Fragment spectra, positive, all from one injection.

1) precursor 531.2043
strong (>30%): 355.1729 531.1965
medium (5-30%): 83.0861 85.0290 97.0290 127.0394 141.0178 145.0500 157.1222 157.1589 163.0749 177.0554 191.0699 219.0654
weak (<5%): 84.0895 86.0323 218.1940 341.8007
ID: Precursor loses C6H8O6 to 355.1729. By mass alone: 157.1589 C10H21O+, 157.1222 C9H17O2+, 145.0500 C6H9O4+, 127.0394 C6H7O3+, 97.0290 C5H5O2+, 85.0290 C4H5O2+, 83.0861 C6H11+. Retention time: 202 s.

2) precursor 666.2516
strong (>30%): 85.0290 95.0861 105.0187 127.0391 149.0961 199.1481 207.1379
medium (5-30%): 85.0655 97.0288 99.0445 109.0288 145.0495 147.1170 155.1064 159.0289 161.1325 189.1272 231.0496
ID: By mass alone: 161.1325 C12H17+, 159.0289 C6H7O5+, 155.1064 C9H15O2+, 149.0961 C10H13O+, 147.1170 C11H15+, 127.0391 C6H7O3+, 109.0288 C6H5O2+, 105.0187 C3H5O4+, 99.0445 C5H7O2+, 97.0288 C5H5O2+, 95.0861 C7H11+, 85.0655 C5H9O+, 85.0290 C4H5O2+. Candidate ion formulas, none certain: C28H45NO15P+ (score 0.43, explains 100%). Retention time: 199 s.

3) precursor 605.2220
strong (>30%): 605.2219 [C28H38NaO13+ (precursor)]
medium (5-30%): 163.0753 [C10H11O2+] 205.0477 [C9H10NaO4+] 427.2599 443.1684 [C22H28NaO8+] 561.2518
weak (<5%): 133.1019 [C10H13+] 164.0791 181.0854 [C10H13O3+] 195.0658 [C10H11O4+] 360.2544 425.2452 426.2568
ID: Best ion formula, uncertain: C28H38NaO13+. Another ion of the same compound would help confirm this. Retention time: 202 s.

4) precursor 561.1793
strong (>30%): 191.0703 [C11H11O3+] 561.1784 [C22H34NaO15+ (precursor)]
medium (5-30%): 149.0597 [C9H9O2+] 159.0444 [C10H7O2+] 177.0544 [C10H9O3+] 195.0657 [C10H11O4+] 209.0815 [C11H13O4+] 317.0837 [C11H18NaO9+] 335.0948 [C11H20NaO10+]
weak (<5%): 79.9751 167.0702 [C9H11O3+] 177.8651 217.0479 [C10H10NaO4+] 259.0692 321.2755 429.1357
ID: Likely formula C22H34O15 ([M+Na]+, ion C22H34NaO15+). Another ion of the same compound would help confirm this. Retention time: 175 s.

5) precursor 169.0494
strong (>30%): 141.0545 [C7H9O3+ (loss of CO)] 169.0494 [C8H9O4+ (precursor)]
medium (5-30%): 111.0080 [C5H3O3+ (loss of C3H6O)] 126.0312 [C6H6O3+•]
ID: [M+H]+ of C8H8O4; best candidate, uncertain: 2,6-Dimethoxyquinone, COC1=CC(=O)C=C(OC)C1=O. Likely class: Organooxygen compounds. Retention time: 166 s.
Structure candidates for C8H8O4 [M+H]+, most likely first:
2,6-Dimethoxyquinone, COC1=CC(=O)C=C(OC)C1=O 66%
2,5-Dimethoxy-1,4-benzoquinone, COC1=CC(=O)C(OC)=CC1=O 8%
4,5-dimethoxycyclohexa-3,5-diene-1,2-dione, COC1=CC(=O)C(=O)C=C1OC 7%
3,5-dimethoxycyclohexa-3,5-diene-1,2-dione, COC1=CC(=O)C(=O)C(OC)=C1 3%
none of these 16%

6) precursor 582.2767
strong (>30%): 133.1013 [C10H13+] 173.1325 [C13H17+] 191.1430 [C13H19O+]
medium (5-30%): 85.0290 [C4H5O2+] 97.0289 [C5H5O2+] 105.0703 [C8H9+] 107.0859 [C8H11+] 127.0392 [C6H7O3+] 131.0857 [C10H11+] 141.0182 [C6H5O4+] 145.0495 [C6H9O4+] 147.1167 [C11H15+] 149.1324 [C11H17+]
weak (<5%): 85.0654 97.0653 [C6H9O+] 121.1014 [C9H13+] 145.1013 [C11H13+] 159.0287 [C6H7O5+]
ID: Likely formula C25H40O14 ([M+NH4]+, ion C25H44NO14+). Retention time: 188 s.

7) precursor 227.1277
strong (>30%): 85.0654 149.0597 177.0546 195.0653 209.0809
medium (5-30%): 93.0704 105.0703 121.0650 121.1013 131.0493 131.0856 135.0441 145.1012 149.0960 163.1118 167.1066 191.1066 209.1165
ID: Likely formula C12H18O4 ([M+H]+, ion C12H19O4+). Retention time: 180 s.

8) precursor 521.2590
strong (>30%): 195.0652 [C10H11O4+] 521.2570 [C24H41O12+ (precursor)]
medium (5-30%): 105.0704 [C8H9+] 133.0649 [C9H9O+] 177.0547 [C10H9O3+]
weak (<5%): 431.1865
ID: Best ion formula, uncertain: C24H41O12+. This scan alone may not settle the call. Retention time: 197 s.

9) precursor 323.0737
strong (>30%): 161.0208 [C7H6NaO3+] 185.0421 [C6H10NaO5+] 203.0526 [C6H12NaO6+] 323.0735 [C13H16NaO8+ (precursor)]
medium (5-30%): 85.0290 [C4H5O2+] 97.0288 [C5H5O2+] 127.0390 [C6H7O3+] 264.1241
ID: [M+Na]+ of C13H16O8; a weak lead is Benzoic acid + 1O, O-Hex, O=C(O)c1ccccc1OC1OC(CO)C(O)C(O)C1O or something close to it. Likely class: Organooxygen compounds. Retention time: 163 s.
Structure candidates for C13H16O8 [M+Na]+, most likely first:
Benzoic acid + 1O, O-Hex, O=C(O)c1ccccc1OC1OC(CO)C(O)C(O)C1O 13%
glucosyl salicylate, O=C(OC1OC(CO)C(O)C(O)C1O)c1ccccc1O 6%
none of these 81%

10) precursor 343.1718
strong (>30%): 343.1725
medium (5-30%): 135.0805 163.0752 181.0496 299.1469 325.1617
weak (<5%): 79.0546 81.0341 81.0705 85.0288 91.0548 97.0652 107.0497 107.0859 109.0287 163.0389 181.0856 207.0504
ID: Precursor loses H2O to 325.1617. Candidate ion formulas, none certain: C15H28NaO7+ (score 0.65, explains 96%). Top candidate: [M+Na]+ of C15H28O7. Assuming C15H28NaO7+: main product ions: 325.1617 C15H26NaO6+, 299.1469 C13H24NaO6+, 207.0504 C7H11O7+, 181.0856 C10H13O3+, 181.0496 C9H9O4+, 163.0752 C10H11O2+, 163.0389 C9H7O3+, 135.0805 C9H11O+, 109.0287 C6H5O2+, 107.0859 C8H11+, 107.0497 C7H7O+, 97.0652 C6H9O+, 91.0548 C7H7+, 85.0288 C4H5O2+, 81.0705 C6H9+, 81.0341 C5H5O+, 79.0546 C6H7+. Retention time: 197 s.

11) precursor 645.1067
strong (>30%): 293.0419 [C15H10NaO5+]
medium (5-30%): 163.0390 [C9H7O3+] 164.0426 165.0445 199.0211 [C6H8NaO6+] 375.0521 469.0740 [C21H18NaO11+]
weak (<5%): 85.0289 [C4H5O2+] 119.0106 [C5H4NaO2+] 181.0109 [C6H6NaO5+]
ID: [M+Na]+ of C27H26O17; a weak lead is O=C(O)C1OC(Oc2cc3oc(-c4ccccc4)cc(=O)c3c(O)c2OC2OC(C(=O)O)C(O)C(O)C2O)C(O)C(O)C1O or something close to it. Retention time: 199 s.

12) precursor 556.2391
strong (>30%): 131.0493 [C9H7O+] 137.0597 [C8H9O2+] 161.0597 [C10H9O2+] 163.0753 [C10H11O2+] 175.0753 [C11H11O2+]
medium (5-30%): 85.0290 [C4H5O2+] 91.0547 [C7H7+] 103.0546 [C8H7+] 119.0494 [C8H7O+] 133.0649 [C9H9O+] 147.0440 [C9H7O2+] 151.0753 [C9H11O2+] 179.0702 [C10H11O3+] 187.0754 [C12H11O2+] 193.0859 [C11H13O3+] 279.1015 [C18H15O3+] 309.1119 311.1278
ID: [M+NH4]+ of C26H34O12; a weak lead is COc1cc(C(OC2OC(CO)C(O)C(O)C2O)C(CO)Oc2ccc(C=CCO)cc2OC)ccc1O or something close to it. Retention time: 189 s.
Structure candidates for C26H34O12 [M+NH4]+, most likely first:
Citrusin A, COc1cc(C=CCO)ccc1OC(CO)C(O)c1ccc(OC2OC(CO)C(O)C(O)C2O)c(OC)c1 30%
COc1ccc(C(OC2OC(CO)C(O)C(O)C2O)C(CO)Oc2ccc(C=CCO)cc2OC)cc1O 13%
COc1cc(C(OC2OC(CO)C(O)C(O)C2O)C(CO)Oc2ccc(C=CCO)cc2OC)ccc1O 11%
COc1cc(C(O)C(CO)Oc2ccc(C=CCOC3OC(CO)C(O)C(O)C3O)cc2OC)ccc1O 7%
COc1cc(C(O)C(COC2OC(CO)C(O)C(O)C2O)Oc2ccc(C=CCO)cc2OC)ccc1O 7%
none of these 32%

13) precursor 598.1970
strong (>30%): 207.0652 [C11H11O4+]
medium (5-30%): 147.0440 [C9H7O2+] 165.0547 [C9H9O3+] 175.0390 [C10H7O3+] 179.0703 [C10H11O3+] 189.0545 [C11H9O3+] 193.0496 [C10H9O4+]
ID: Likely formula C23H32O17 ([M+NH4]+, ion C23H36NO17+). This scan alone may not settle the call. Retention time: 177 s.

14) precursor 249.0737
strong (>30%): 199.0366 231.0628 [C11H12NaO4+ (loss of H2O)]
medium (5-30%): 203.0678 [C10H12NaO3+ (loss of CH2O2)] 213.0520 249.0732 [C11H14NaO5+ (precursor)]
weak (<5%): 85.0290
ID: [M+Na]+ of C11H14O5; best candidate, uncertain: Genipin, COC(=O)C1=COC(O)C2C(CO)=CCC12. Retention time: 204 s.
Structure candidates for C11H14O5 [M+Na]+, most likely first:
Genipin, COC(=O)C1=COC(O)C2C(CO)=CCC12 58%
COC(=O)C1=C2CCC(C)=C2C(O)OC1O 7%
none of these 35%

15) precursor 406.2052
strong (>30%): 85.0654 [C5H9O+] 131.0856 [C10H11+] 149.0961 [C10H13O+] 167.1066 [C10H15O2+] 191.1066 [C12H15O2+] 209.1173 [C12H17O3+] 227.1277 [C12H19O4+]
medium (5-30%): 85.0290 [C4H5O2+] 107.0859 [C8H11+] 111.0444 [C6H7O2+] 119.0857 [C9H11+] 121.1014 [C9H13+] 133.1013 [C10H13+] 145.1012 [C11H13+] 163.1117 [C11H15O+] 173.1325 [C13H17+] 191.1426 [C13H19O+] 209.1526
ID: [M+NH4]+ of C18H28O9; probably 12:4+3O fatty acyl hexoside, O=C(O)CC1CCC(=O)C1CC=CCCOC1OC(CO)C(O)C(O)C1O or a near isomer. Likely class: Fatty Acyls. Retention time: 180 s.
Structure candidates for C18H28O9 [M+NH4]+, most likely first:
12:4+3O fatty acyl hexoside, O=C(O)CC1CCC(=O)C1CC=CCCOC1OC(CO)C(O)C(O)C1O 34%
beta-Glucopyranosyl-11-hydroxyjasmonic acid, CC(C=CCC1C(=O)CCC1CC(=O)O)OC1OC(CO)C(O)C(O)C1O 9%
O=C(O)CC1CCC(=O)C1CC=CCCOC1C(CO)OC(O)C(O)C1O 6%
CC(C=CCC1C(=O)CCC1CC(=O)O)OC1(O)C(CO)OCC(O)C1O 3%
none of these 48%

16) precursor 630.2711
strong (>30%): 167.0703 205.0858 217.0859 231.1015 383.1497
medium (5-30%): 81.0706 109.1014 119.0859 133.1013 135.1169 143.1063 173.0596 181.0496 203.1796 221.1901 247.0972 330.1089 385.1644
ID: By mass alone: 135.1169 C10H15+, 133.1013 C10H13+, 119.0859 C9H11+, 109.1014 C8H13+. Candidate ion formulas, none certain: C36H40NO9+ (score 0.10, explains 89%). Retention time: 204 s.

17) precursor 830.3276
strong (>30%): 209.0808 [C11H13O4+]
medium (5-30%): 177.0546 [C10H9O3+] 195.0652 [C10H11O4+]
weak (<5%): 149.0597 [C9H9O2+] 191.0702
ID: Likely formula C17H26O11 ([2M+NH4]+, ion C34H56NO22+). Likely class: Prenol lipids. Another ion of the same compound would help confirm this. Retention time: 176 s.

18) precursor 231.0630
strong (>30%): 199.0366 [C10H8NaO3+ (loss of CH4O)] 213.0523 [C11H10NaO3+ (loss of H2O)] 213.1273 231.0638 [C11H12NaO4+ (precursor)]
medium (5-30%): 81.0340 [C5H5O+] 85.0289 [C4H5O2+] 87.0082 [C3H3O3+] 97.0290 [C5H5O2+] 99.0447 [C5H7O2+] 109.0286 [C6H5O2+] 127.0391 [C6H7O3+] 143.0856 157.1011 170.1096 171.1176 185.1323 198.1039 203.0679 [C10H12NaO3+ (loss of CO)]
ID: Likely formula C11H12O4 ([M+Na]+, ion C11H12NaO4+). This scan alone may not settle the call. Retention time: 205 s.

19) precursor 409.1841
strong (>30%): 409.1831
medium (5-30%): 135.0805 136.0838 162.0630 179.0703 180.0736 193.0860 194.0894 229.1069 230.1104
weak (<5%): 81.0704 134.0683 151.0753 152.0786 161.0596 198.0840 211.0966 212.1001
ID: By mass alone: 135.0805 C9H11O+, 81.0704 C6H9+. Retention time: 181 s.

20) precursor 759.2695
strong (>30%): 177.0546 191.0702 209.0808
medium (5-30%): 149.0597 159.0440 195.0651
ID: Candidate ion formulas, none certain: C34H47O19+ (score 0.89, explains 98%). Top candidate: [M+H]+ of C34H46O19. Assuming C34H47O19+: assigned ions: 209.0808 C11H13O4+, 195.0651 C10H11O4+, 191.0702 C11H11O3+, 177.0546 C10H9O3+, 159.0440 C10H7O2+, 149.0597 C9H9O2+. Retention time: 171 s.

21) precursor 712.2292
strong (>30%): 85.0290 [C4H5O2+] 97.0289 [C5H5O2+] 105.0186 [C3H5O4+] 109.0287 [C6H5O2+] 127.0391 [C6H7O3+] 231.0499 [C9H11O7+]
medium (5-30%): 81.0341 [C5H5O+] 87.0082 [C3H3O3+] 99.0445 [C5H7O2+] 141.0181 [C6H5O4+] 145.0495 [C6H9O4+] 159.0288 [C6H7O5+] 163.0753 [C10H11O2+] 213.0395 [C9H9O6+] 249.0601 [C9H13O8+]
weak (<5%): 91.0549 [C7H7+]
ID: Likely formula C28H38O20 ([M+NH4]+, ion C28H42NO20+). Retention time: 189 s.

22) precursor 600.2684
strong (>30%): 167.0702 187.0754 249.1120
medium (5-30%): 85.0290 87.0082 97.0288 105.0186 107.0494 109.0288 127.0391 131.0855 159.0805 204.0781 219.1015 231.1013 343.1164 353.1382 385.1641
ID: By mass alone: 131.0855 C10H11+, 127.0391 C6H7O3+, 109.0288 C6H5O2+, 107.0494 C7H7O+, 105.0186 C3H5O4+, 97.0288 C5H5O2+, 87.0082 C3H3O3+, 85.0290 C4H5O2+. Retention time: 202 s.

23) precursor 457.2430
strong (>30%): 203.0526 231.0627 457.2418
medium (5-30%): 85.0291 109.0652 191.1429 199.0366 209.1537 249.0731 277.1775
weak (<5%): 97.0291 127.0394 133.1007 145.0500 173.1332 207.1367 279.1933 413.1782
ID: By mass alone: 173.1332 C13H17+, 145.0500 C6H9O4+, 127.0394 C6H7O3+, 109.0652 C7H9O+, 97.0291 C5H5O2+. Retention time: 198 s.

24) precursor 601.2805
strong (>30%): 249.1120 [C14H17O4+] 250.1154 423.2352 [C21H36NaO7+] 601.2828 [C27H46NaO13+ (precursor)]
medium (5-30%): 421.2191 [C21H34NaO7+]
weak (<5%): 159.0802 [C11H11O+] 187.0751 188.0795 285.0951
ID: Best ion formula, uncertain: C27H46NaO13+. Retention time: 193 s.

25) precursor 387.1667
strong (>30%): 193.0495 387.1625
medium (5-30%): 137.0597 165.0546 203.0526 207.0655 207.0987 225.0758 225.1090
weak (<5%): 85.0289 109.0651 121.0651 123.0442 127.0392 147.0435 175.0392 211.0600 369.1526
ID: By mass alone: 121.0651 C8H9O+, 109.0651 C7H9O+, 85.0289 C4H5O2+. Retention time: 164 s.

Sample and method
Organism: Stachytarpheta cayennensis
Instrument: Q Exactive
Extract: methanol-water (4:1)
Material: plant
Latitude and longitude as deposited: 21.63 N, 158.04 W
Method: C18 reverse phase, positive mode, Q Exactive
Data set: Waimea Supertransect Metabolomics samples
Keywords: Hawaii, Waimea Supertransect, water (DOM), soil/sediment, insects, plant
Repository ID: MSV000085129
